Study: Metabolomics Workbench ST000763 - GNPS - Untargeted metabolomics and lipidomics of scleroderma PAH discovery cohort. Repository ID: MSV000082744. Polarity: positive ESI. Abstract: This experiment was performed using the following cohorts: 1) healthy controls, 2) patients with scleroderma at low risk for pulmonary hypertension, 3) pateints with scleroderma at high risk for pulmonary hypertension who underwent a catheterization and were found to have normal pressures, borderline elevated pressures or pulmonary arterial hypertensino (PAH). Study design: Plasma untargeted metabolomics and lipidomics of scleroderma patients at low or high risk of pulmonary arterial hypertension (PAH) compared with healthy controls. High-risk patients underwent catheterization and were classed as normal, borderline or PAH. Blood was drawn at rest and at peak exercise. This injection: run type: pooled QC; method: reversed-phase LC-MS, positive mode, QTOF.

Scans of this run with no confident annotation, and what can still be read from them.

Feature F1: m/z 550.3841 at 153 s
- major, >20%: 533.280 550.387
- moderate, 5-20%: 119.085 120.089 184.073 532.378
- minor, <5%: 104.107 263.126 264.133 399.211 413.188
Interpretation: Ion formula C28H57NO7P+; adduct and structure open.

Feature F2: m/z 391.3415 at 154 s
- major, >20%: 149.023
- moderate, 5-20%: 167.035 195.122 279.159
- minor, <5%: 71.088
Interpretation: Ion formula C22H47O5+; adduct and structure open. This scan alone may not settle the call.

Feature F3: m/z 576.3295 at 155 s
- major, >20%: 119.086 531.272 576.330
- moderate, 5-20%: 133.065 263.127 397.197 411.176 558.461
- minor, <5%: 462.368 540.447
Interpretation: Ranked ion formulas (unconfirmed): C28H51NO9P+ 0.31. Neutral losses: C2H7N to 531.272. Fragments with one fitting formula: 119.086 C9H11+.

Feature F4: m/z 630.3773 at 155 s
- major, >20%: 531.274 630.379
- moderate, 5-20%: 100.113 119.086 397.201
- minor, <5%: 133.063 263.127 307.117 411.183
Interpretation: Fragments with one fitting formula: 119.086 C9H11+, 100.113 C6H14N+.

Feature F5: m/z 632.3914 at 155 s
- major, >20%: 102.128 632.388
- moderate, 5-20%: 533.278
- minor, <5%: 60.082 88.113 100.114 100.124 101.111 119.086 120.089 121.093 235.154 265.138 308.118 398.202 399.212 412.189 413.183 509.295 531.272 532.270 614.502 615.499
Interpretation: Fragments with one fitting formula: 119.086 C9H11+, 102.128 C6H16N+, 88.113 C5H14N+.

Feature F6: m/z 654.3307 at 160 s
- major, >20%: 581.241 [C29H43O8P2+ loss of C4H11N] 637.303 [C33H51O8P2+ loss of NH3]
- moderate, 5-20%: 525.179 [C25H35O8P2+ loss of C8H19N] 654.330 [precursor]
- minor, <5%: 393.086
Interpretation: Tentatively CC(C)(C)c1ccc(OP2(=O)OCC3(CO2)COP(=O)(Oc2ccc(C(C)(C)C)cc2C(C)(C)C)OC3)c(C(C)(C)C)c1 (C33H50O8P2, [M+NH4]+).
Chance of each structure for C33H50O8P2 [M+NH4]+: CC(C)(C)c1ccc(OP2(=O)OCC3(CO2)COP(=O)(Oc2ccc(C(C)(C)C)cc2C(C)(C)C)OC3)c(C(C)(C)C)c1 0.63; something else 0.37

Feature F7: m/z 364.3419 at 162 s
- major, >20%: 89.061 151.097 [C6H15O4+] 347.317 [C20H43O4+ loss of NH3] 364.343 [precursor]
- moderate, 5-20%: 133.086
Interpretation: Likely 2-[2-(2-tetradecoxyethoxy)ethoxy]ethanol, CCCCCCCCCCCCCCOCCOCCOCCO or a close isomer (C20H42O4, [M+NH4]+). Class: Organooxygen compounds.
Chance of each structure for C20H42O4 [M+NH4]+: 2-[2-(2-tetradecoxyethoxy)ethoxy]ethanol, CCCCCCCCCCCCCCOCCOCCOCCO 0.72; something else 0.28

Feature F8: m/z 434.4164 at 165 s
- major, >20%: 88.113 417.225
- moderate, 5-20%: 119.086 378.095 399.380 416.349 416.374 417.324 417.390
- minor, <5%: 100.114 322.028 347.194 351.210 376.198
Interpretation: Fragments with one fitting formula: 119.086 C9H11+, 88.113 C5H14N+.

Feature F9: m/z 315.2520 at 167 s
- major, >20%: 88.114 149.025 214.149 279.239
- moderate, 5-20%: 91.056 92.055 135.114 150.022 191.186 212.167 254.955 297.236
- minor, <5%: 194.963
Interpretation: Tentative composition C18H35O4+. This spectrum alone may not be enough to confirm it.

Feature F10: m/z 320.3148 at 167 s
- major, >20%: 89.059 107.070 [C4H11O3+] 303.292 [C18H39O3+ loss of NH3] 320.316 [precursor]
- moderate, 5-20%: 127.148 [C9H19+ loss of C9H23NO3]
- minor, <5%: 71.088 85.101 169.082
Interpretation: [M+NH4]+ of C18H38O3; a weak lead is 2-(2-tetradecoxyethoxy)ethanol, CCCCCCCCCCCCCCOCCOCCO or something close to it.
Chance of each structure for C18H38O3 [M+NH4]+: 2-(2-tetradecoxyethoxy)ethanol, CCCCCCCCCCCCCCOCCOCCO 0.62; something else 0.38

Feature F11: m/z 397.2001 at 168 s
- major, >20%: 119.085 [C9H11+] 263.128 [C15H19O4+ loss of C9H10O] 397.203 [precursor]
- moderate, 5-20%: 129.057 133.066 135.079 281.249
- minor, <5%: 59.066 69.076 83.048 85.084 91.059 105.069 111.044 [C6H7O2+] 113.062 173.099 199.153 207.102 [C12H15O3+ loss of C12H14O2] 229.123 [C15H17O2+ loss of C9H12O3] 256.961 310.197 379.328
Interpretation: Ion formula C24H29O5+; adduct and structure open. This scan alone may not settle the call.
Chance of each structure for C24H30O6 [M+H-H2O]+: Dimethyldibenzylidene sorbitol, Cc1ccc(C2OC3COC(c4ccc(C)c(C)c4)OC3C(C(O)CO)O2)cc1C 0.17; Cc1ccc(C)c(C2OC3COC(c4cc(C)ccc4C)OC3C(C(O)CO)O2)c1 0.06; something else 0.77

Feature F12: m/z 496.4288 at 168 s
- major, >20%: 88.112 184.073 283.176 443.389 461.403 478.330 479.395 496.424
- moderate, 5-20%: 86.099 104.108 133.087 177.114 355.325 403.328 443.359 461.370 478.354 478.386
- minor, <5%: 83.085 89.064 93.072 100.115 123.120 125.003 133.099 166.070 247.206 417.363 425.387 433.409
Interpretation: Fragments with one fitting formula: 133.087 C6H13O3+, 104.108 C5H14NO+, 88.112 C5H14N+.

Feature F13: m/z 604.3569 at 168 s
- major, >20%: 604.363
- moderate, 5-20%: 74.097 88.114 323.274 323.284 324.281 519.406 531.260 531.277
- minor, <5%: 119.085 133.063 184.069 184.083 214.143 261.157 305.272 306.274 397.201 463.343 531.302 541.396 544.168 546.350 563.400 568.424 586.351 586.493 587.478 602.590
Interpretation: Fragments with one fitting formula: 119.085 C9H11+, 74.097 C4H12N+.

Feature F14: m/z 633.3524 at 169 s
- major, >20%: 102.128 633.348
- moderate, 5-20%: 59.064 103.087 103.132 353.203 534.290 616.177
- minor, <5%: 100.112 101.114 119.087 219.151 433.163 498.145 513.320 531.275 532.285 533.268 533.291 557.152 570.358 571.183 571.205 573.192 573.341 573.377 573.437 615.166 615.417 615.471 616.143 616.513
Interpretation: Fragments with one fitting formula: 103.087 C4H11N2O+, 102.128 C6H16N+, 100.112 C6H14N+.

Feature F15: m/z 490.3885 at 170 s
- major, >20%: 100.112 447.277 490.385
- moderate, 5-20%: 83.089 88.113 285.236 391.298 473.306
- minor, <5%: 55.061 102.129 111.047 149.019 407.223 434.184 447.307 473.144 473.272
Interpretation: Fragments with one fitting formula: 100.112 C6H14N+, 88.113 C5H14N+.

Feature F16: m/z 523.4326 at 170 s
- major, >20%: 505.427 [C32H57O4+ loss of H2O] 523.437 [precursor]
- moderate, 5-20%: 161.128 389.349 446.414 [C30H54O2+•] 469.409 470.394 487.429 488.405 488.430 505.357 506.426 506.445
- minor, <5%: 88.114 89.121 109.101 [C8H13+] 184.068 223.155 [C10H23O5+] 245.222 265.220 403.198 461.790 463.377 [C29H51O4+ loss of C3H8O] 470.416 470.438 487.391 487.409
Interpretation: Tentative composition C32H59O5+. This scan alone may not settle the call.
